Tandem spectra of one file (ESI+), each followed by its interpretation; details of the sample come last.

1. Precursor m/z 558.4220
strong (>30%): 117.091 [C6H13O2+] 175.133 [C9H19O3+] 558.417 [C27H60NO10+ precursor] 541.388 233.174 [C12H25O4+]
medium (5-30%): 291.213 115.074 [C6H11O2+] 542.398 367.271
weak (<5%): 349.263
Result: Best ion formula, uncertain: C27H60NO10+. The call may need more than this one scan. Estimated probability 0.57. RT = 2.7 min.
Ranked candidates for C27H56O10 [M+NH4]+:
PPG (9), CC(O)COC(C)COC(C)COC(C)COC(C)COC(C)COC(C)COC(C)COC(C)CO 0.10
none of these 0.90

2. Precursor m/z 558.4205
strong (>30%): 117.090 [C6H13O2+] 558.420 [C27H60NO10+ precursor] 175.132 [C9H19O3+] 541.392 [C27H57O10+ (loss of NH3)] 233.175 [C12H25O4+]
medium (5-30%): 291.213 542.395 115.076 349.264 251.187
Result: [M+NH4]+ of C27H56O10; a weak lead is PPG (9), CC(O)COC(C)COC(C)COC(C)COC(C)COC(C)COC(C)COC(C)COC(C)CO or something close to it. Estimated probability 0.58. RT = 2.7 min.
Ranked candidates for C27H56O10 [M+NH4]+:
PPG (9), CC(O)COC(C)COC(C)COC(C)COC(C)COC(C)COC(C)COC(C)COC(C)CO 0.49
none of these 0.51

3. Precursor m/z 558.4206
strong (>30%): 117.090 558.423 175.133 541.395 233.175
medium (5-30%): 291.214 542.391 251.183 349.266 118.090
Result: Losses from the precursor: NH3 to 541.395. RT = 2.7 min

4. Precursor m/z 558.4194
strong (>30%): 117.090 [C6H13O2+] 175.132 [C9H19O3+] 558.418 [C27H60NO10+ precursor] 541.391 [C27H57O10+ (loss of NH3)] 233.172
medium (5-30%): 291.215 [C15H31O5+] 115.074 [C6H11O2+] 542.398 101.096 [C6H13O+] 118.091
Result: [M+NH4]+ of C27H56O10; a weak lead is PPG (9), CC(O)COC(C)COC(C)COC(C)COC(C)COC(C)COC(C)COC(C)COC(C)CO or something close to it. Estimated probability 0.57. RT = 2.7 min.
Ranked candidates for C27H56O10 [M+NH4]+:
PPG (9), CC(O)COC(C)COC(C)COC(C)COC(C)COC(C)COC(C)COC(C)COC(C)CO 0.48
none of these 0.52

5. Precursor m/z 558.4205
strong (>30%): 117.090 [C6H13O2+] 175.132 [C9H19O3+] 558.417 [C27H60NO10+ precursor] 233.173 [C12H25O4+] 541.395 [C27H57O10+ (loss of NH3)]
medium (5-30%): 291.217 [C15H31O5+] 542.398 349.258 176.136 309.227 [C15H33O6+]
Result: [M+NH4]+ of C27H56O10; a weak lead is PPG (9), CC(O)COC(C)COC(C)COC(C)COC(C)COC(C)COC(C)COC(C)COC(C)CO or something close to it. Estimated probability 0.58. RT = 2.7 min.
Ranked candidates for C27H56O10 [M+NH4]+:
PPG (9), CC(O)COC(C)COC(C)COC(C)COC(C)COC(C)COC(C)COC(C)COC(C)CO 0.48
none of these 0.52

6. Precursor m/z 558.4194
strong (>30%): 175.131 117.091 [C6H13O2+] 558.418 [C27H60NO10+ precursor] 541.392 [C27H57O10+ (loss of NH3)] 233.173 [C12H25O4+]
medium (5-30%): 291.218 [C18H29NO2+•] 542.404 251.187 99.079 [C6H11O+] 176.133
Result: The ion is C27H60NO10+. Estimated probability 0.97. RT = 2.7 min

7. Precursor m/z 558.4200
strong (>30%): 117.090 [C6H13O2+] 558.419 [C27H60NO10+ precursor] 175.132 [C9H19O3+] 541.392 [C27H57O10+ (loss of NH3)] 233.173 [C12H25O4+]
medium (5-30%): 291.218 [C18H29NO2+•] 542.399 349.259 101.095 [C6H13O+] 309.230
Result: [M+NH4]+ of C27H56O10; a weak lead is PPG (9), CC(O)COC(C)COC(C)COC(C)COC(C)COC(C)COC(C)COC(C)COC(C)CO or something close to it. Estimated probability 0.57. RT = 2.7 min.
Ranked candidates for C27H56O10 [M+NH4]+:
PPG (9), CC(O)COC(C)COC(C)COC(C)COC(C)COC(C)COC(C)COC(C)COC(C)CO 0.48
none of these 0.52

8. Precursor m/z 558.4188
strong (>30%): 117.090 [C6H13O2+] 175.133 [C9H19O3+] 558.419 [C27H60NO10+ precursor] 541.393 [C27H57O10+ (loss of NH3)] 233.173
medium (5-30%): 291.215 [C15H31O5+] 367.267 [C18H39O7+] 542.404 117.113 349.254
Result: [M+NH4]+ of C27H56O10; a weak lead is PPG (9), CC(O)COC(C)COC(C)COC(C)COC(C)COC(C)COC(C)COC(C)COC(C)CO or something close to it. Estimated probability 0.57. RT = 2.8 min.
Ranked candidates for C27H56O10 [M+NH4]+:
PPG (9), CC(O)COC(C)COC(C)COC(C)COC(C)COC(C)COC(C)COC(C)COC(C)CO 0.48
none of these 0.52

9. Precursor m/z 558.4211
strong (>30%): 117.090 [C6H13O2+] 175.133 [C9H19O3+] 558.420 [C27H60NO10+ precursor] 541.393 [C27H57O10+ (loss of NH3)] 233.174 [C12H25O4+]
medium (5-30%): 291.214 542.389 [C26H56NO10+ (loss of CH4)] 349.260 251.181 115.072
Result: Best ion formula, uncertain: C27H60NO10+. The call may need more than this one scan. Estimated probability 0.56. RT = 2.8 min.
Ranked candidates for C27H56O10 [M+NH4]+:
PPG (9), CC(O)COC(C)COC(C)COC(C)COC(C)COC(C)COC(C)COC(C)COC(C)CO 0.10
none of these 0.90

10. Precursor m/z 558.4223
strong (>30%): 175.133 [C9H19O3+] 117.090 [C6H13O2+] 558.418 [C27H60NO10+ precursor] 541.390 233.172
medium (5-30%): 291.217 [C15H31O5+] 367.266 [C18H39O7+] 542.395 99.080 [C6H11O+] 176.137
Result: [M+NH4]+ of C27H56O10; a weak lead is PPG (9), CC(O)COC(C)COC(C)COC(C)COC(C)COC(C)COC(C)COC(C)COC(C)CO or something close to it. Estimated probability 0.58. RT = 2.8 min.
Ranked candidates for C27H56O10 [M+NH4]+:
PPG (9), CC(O)COC(C)COC(C)COC(C)COC(C)COC(C)COC(C)COC(C)COC(C)CO 0.48
none of these 0.52

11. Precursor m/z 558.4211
strong (>30%): 175.133 [C9H19O3+] 117.090 [C6H13O2+] 558.420 [C27H60NO10+ precursor] 541.396 233.176 [C15H23NO+•]
medium (5-30%): 291.215 [C15H31O5+] 234.173 407.297 99.079 [C6H11O+] 349.260
Result: Best ion formula, uncertain: C27H60NO10+. The call may need more than this one scan. Estimated probability 0.56. RT = 2.8 min

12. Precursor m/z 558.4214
strong (>30%): 175.133 [C9H19O3+] 117.090 [C6H13O2+] 558.419 [C27H60NO10+ precursor] 541.393 [C27H57O10+ (loss of NH3)] 233.175 [C12H25O4+]
medium (5-30%): 291.216 [C15H31O5+] 542.399 349.261
weak (<5%): 176.134 234.176
Result: [M+NH4]+ of C27H56O10; a weak lead is PPG (9), CC(O)COC(C)COC(C)COC(C)COC(C)COC(C)COC(C)COC(C)COC(C)CO or something close to it. Estimated probability 0.58. RT = 2.8 min.
Ranked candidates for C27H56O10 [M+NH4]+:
PPG (9), CC(O)COC(C)COC(C)COC(C)COC(C)COC(C)COC(C)COC(C)COC(C)CO 0.48
none of these 0.52

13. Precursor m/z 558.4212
strong (>30%): 175.132 [C9H19O3+] 117.090 541.392 [C27H57O10+ (loss of NH3)] 558.418 [C27H60NO10+ precursor] 233.175 [C12H25O4+]
medium (5-30%): 291.216 [C15H31O5+] 176.136 115.073 542.394 99.081
Result: Best ion formula, uncertain: C27H60NO10+. The call may need more than this one scan. Estimated probability 0.59. RT = 2.8 min.
Ranked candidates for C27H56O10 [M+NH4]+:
PPG (9), CC(O)COC(C)COC(C)COC(C)COC(C)COC(C)COC(C)COC(C)COC(C)CO 0.10
none of these 0.90

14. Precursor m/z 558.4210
strong (>30%): 175.133 [C9H19O3+] 117.091 [C6H13O2+] 558.420 [C27H60NO10+ precursor] 541.393 [C27H57O10+ (loss of NH3)] 233.175
medium (5-30%): 291.216 [C15H31O5+] 349.260 542.405 251.188 115.078
Result: [M+NH4]+ of C27H56O10; a weak lead is PPG (9), CC(O)COC(C)COC(C)COC(C)COC(C)COC(C)COC(C)COC(C)COC(C)CO or something close to it. Estimated probability 0.57. RT = 2.8 min.
Ranked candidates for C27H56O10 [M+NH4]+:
PPG (9), CC(O)COC(C)COC(C)COC(C)COC(C)COC(C)COC(C)COC(C)COC(C)CO 0.48
none of these 0.52

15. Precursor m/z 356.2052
strong (>30%): 123.116
medium (5-30%): 109.100 [C8H13+] 121.100 105.068 95.084 151.113 147.113 107.086 [C8H11+] 225.186 113.060 [C6H9O2+]
Result: Best ion formula, uncertain: C18H30NO6+. Estimated probability 0.60. RT = 2.8 min

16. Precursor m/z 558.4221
strong (>30%): 117.091 [C6H13O2+] 175.134 541.392 [C27H57O10+ (loss of NH3)] 558.419 [C27H60NO10+ precursor] 233.173 [C12H25O4+]
medium (5-30%): 291.214 [C15H31O5+] 115.073 542.393 234.180 101.093
Result: [M+NH4]+ of C27H56O10; a weak lead is PPG (9), CC(O)COC(C)COC(C)COC(C)COC(C)COC(C)COC(C)COC(C)COC(C)CO or something close to it. Estimated probability 0.57. RT = 2.8 min.
Ranked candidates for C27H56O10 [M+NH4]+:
PPG (9), CC(O)COC(C)COC(C)COC(C)COC(C)COC(C)COC(C)COC(C)COC(C)CO 0.48
none of these 0.52

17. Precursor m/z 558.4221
strong (>30%): 117.091 [C6H13O2+] 541.394 [C27H57O10+ (loss of NH3)] 175.133 [C9H19O3+] 558.421 [C27H60NO10+ precursor] 233.174 [C12H25O4+]
medium (5-30%): 291.221 115.075 [C6H11O2+] 349.258 542.395 367.268 [C18H39O7+]
Result: [M+NH4]+ of C27H56O10; a weak lead is PPG (9), CC(O)COC(C)COC(C)COC(C)COC(C)COC(C)COC(C)COC(C)COC(C)CO or something close to it. Estimated probability 0.58. RT = 2.9 min.
Ranked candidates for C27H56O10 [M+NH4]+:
PPG (9), CC(O)COC(C)COC(C)COC(C)COC(C)COC(C)COC(C)COC(C)COC(C)CO 0.48
none of these 0.52

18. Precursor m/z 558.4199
strong (>30%): 117.091 [C6H13O2+] 175.133 [C9H19O3+] 558.421 [C27H60NO10+ precursor] 541.389 233.174 [C12H25O4+]
medium (5-30%): 349.258 291.219 [C18H29NO2+•] 542.394 99.082 309.235
Result: Best ion formula, uncertain: C27H60NO10+. The call may need more than this one scan. Estimated probability 0.77. RT = 2.9 min.
Ranked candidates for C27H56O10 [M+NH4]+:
PPG (9), CC(O)COC(C)COC(C)COC(C)COC(C)COC(C)COC(C)COC(C)COC(C)CO 0.13
none of these 0.87

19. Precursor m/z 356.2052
strong (>30%): 123.116 139.111 [C9H15O+]
medium (5-30%): 356.204 [C18H30NO6+ precursor] 107.084 109.099 93.069 [C7H9+] 81.069 [C6H9+] 297.180 125.060 [C7H9O2+] 135.081 [C9H11O+]
Result: Best ion formula, uncertain: C18H30NO6+. Estimated probability 0.58. RT = 2.9 min

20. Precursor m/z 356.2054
strong (>30%): 123.116
medium (5-30%): 109.099 356.206 [C18H30NO6+ precursor] 95.085 [C7H11+] 297.181 137.092 163.113 107.083 165.088 155.105
Result: Best ion formula, uncertain: C18H30NO6+. Estimated probability 0.84. RT = 2.9 min

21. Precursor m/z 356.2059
strong (>30%): 123.116
medium (5-30%): 107.082 139.115 99.043 121.101 133.101 149.096 [C10H13O+] 119.080 151.114 147.076
Result: Best ion formula, uncertain: C18H30NO6+. Estimated probability 0.58. RT = 2.9 min

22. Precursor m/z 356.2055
strong (>30%): 123.117
medium (5-30%): 123.079 109.101 [C8H13+] 124.125 95.084 [C7H11+] 307.184 81.072 149.098 151.110 356.202 [C18H30NO6+ precursor]
Result: Best ion formula, uncertain: C18H30NO6+. Estimated probability 0.67. RT = 2.9 min

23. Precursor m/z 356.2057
strong (>30%): 123.116
medium (5-30%): 109.101 [C8H13+] 121.098 297.182 95.085 [C7H11+] 163.108 315.186 133.102 123.083 165.127 [C11H17O+]
Result: Best ion formula, uncertain: C18H30NO6+. Estimated probability 0.81. RT = 2.9 min

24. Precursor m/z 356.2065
strong (>30%): 123.116
medium (5-30%): 121.101 145.100 [C11H13+] 307.189 109.102 [C8H13+] 107.085 [C8H11+] 139.112 [C9H15O+] 356.211 95.089 81.069 [C6H9+]
Result: Best ion formula, uncertain: C18H30NO6+. A better scan would help confirm this. Estimated probability 0.79. RT = 2.9 min

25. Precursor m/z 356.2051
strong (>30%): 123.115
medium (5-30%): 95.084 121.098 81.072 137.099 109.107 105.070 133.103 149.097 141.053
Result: Best ion formula, uncertain: C18H30NO6+. Much of the strong signal is not assigned to this ion. RT = 2.9 min

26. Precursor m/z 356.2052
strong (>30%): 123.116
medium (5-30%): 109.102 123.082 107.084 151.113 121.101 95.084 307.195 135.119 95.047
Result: Best ion formula, uncertain: C18H30NO6+. Estimated probability 0.80. RT = 3.0 min

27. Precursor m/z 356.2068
strong (>30%): 123.117
medium (5-30%): 107.084 [C8H11+] 109.100 [C8H13+] 307.189 123.078 95.085 [C7H11+] 121.100 81.070 [C6H9+] 167.068 99.044 [C5H7O2+]
Result: Best ion formula, uncertain: C18H30NO6+. Estimated probability 0.79. RT = 3.0 min

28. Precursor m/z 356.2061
strong (>30%): 123.116 95.085 [C7H11+] 307.190
medium (5-30%): 109.102 109.065 [C7H9O+] 167.068 133.105 147.111 111.083 151.110
Result: Best ion formula, uncertain: C18H30NO6+. Estimated probability 0.63. RT = 3.0 min

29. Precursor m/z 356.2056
strong (>30%): 123.116
medium (5-30%): 307.189 356.207 [C18H30NO6+ precursor] 95.086 109.100 [C8H13+] 147.119 123.085 137.061 124.122 105.069 [C8H9+]
Result: Best ion formula, uncertain: C18H30NO6+. Estimated probability 0.84. RT = 3.0 min

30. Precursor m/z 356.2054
strong (>30%): 123.117
medium (5-30%): 107.088 123.080 [C8H11O+] 145.102 [C11H13+] 99.046 167.065 289.182 119.084 307.194 109.099
Result: The ion is C18H30NO6+. A better scan would help confirm this. Estimated probability 0.91. RT = 3.0 min

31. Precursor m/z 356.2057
strong (>30%): 123.116
medium (5-30%): 307.191 109.101 [C8H13+] 356.202 [C18H30NO6+ precursor] 121.102 297.186 109.065 [C7H9O+] 171.117 [C13H15+] 123.081 167.068
Result: Best ion formula, uncertain: C18H30NO6+. Estimated probability 0.60. RT = 3.0 min

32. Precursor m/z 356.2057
strong (>30%): 123.116
medium (5-30%): 121.102 307.184 109.101 [C8H13+] 139.109 145.104 133.099 297.181 339.225 167.066
Result: Best ion formula, uncertain: C18H30NO6+. Estimated probability 0.84. RT = 3.0 min

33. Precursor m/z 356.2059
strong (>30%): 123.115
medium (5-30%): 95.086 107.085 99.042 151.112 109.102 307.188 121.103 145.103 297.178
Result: Best ion formula, uncertain: C18H30NO6+. Much of the strong signal is not assigned to this ion. RT = 3.0 min

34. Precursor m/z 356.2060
strong (>30%): 123.117
medium (5-30%): 307.190 109.101 [C8H13+] 107.086 [C8H11+] 95.086 [C7H11+] 191.150 147.114 121.099 124.121 97.026
Result: Best ion formula, uncertain: C18H30NO6+. Estimated probability 0.63. RT = 3.0 min

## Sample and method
Source given for the study: eudicotyledons
Mass spectrometer: Maxis II q-TOF
Preparation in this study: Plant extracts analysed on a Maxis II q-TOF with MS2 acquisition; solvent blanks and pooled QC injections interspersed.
Data set: Various plant parts
